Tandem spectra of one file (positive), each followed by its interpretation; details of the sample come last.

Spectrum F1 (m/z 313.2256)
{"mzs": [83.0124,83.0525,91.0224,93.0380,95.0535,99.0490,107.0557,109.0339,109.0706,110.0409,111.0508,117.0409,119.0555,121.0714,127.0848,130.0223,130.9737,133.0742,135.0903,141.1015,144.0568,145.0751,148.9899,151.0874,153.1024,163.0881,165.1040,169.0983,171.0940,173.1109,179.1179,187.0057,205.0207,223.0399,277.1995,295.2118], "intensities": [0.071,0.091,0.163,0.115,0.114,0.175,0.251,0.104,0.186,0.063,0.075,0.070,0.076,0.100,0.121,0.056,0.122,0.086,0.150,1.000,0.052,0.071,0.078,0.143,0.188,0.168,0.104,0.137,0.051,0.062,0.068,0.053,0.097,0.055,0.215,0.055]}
Fragments with one fitting formula: 153.1024 C8H13N2O+, 83.0124 C4H3O2+. Elutes at 4.1 min.

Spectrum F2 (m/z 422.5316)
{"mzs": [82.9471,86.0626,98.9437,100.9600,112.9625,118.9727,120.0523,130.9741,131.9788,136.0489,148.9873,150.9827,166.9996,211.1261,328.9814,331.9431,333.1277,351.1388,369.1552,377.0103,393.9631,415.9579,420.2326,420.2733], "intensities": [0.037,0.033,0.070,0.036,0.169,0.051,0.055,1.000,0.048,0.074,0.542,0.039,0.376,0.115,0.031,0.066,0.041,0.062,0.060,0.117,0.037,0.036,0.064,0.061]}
Likely inorganic or metal-containing ion. Elutes at 4.2 min.

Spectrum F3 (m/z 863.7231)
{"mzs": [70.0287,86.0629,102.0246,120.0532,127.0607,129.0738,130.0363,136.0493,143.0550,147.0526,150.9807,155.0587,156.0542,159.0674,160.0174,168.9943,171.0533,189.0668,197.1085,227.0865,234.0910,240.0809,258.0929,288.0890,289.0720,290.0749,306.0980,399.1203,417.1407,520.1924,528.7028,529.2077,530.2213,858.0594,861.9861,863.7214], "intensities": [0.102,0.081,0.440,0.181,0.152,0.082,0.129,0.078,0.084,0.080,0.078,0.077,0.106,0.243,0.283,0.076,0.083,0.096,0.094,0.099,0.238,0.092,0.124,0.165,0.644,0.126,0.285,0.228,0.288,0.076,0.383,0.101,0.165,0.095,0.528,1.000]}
Fragments with one fitting formula: 70.0287 C3H4NO+. Elutes at 4.3 min.

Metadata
Sample origin: Staphylococcus sp.
Instrument: impact HD
Sample metadata: material: culture extract of skin isolate; setting: human skin isolate; medium: TSB; extract: SPE HLB, 100% MeOH elution
Title: Human Skin Microbiome Isolates
Keywords: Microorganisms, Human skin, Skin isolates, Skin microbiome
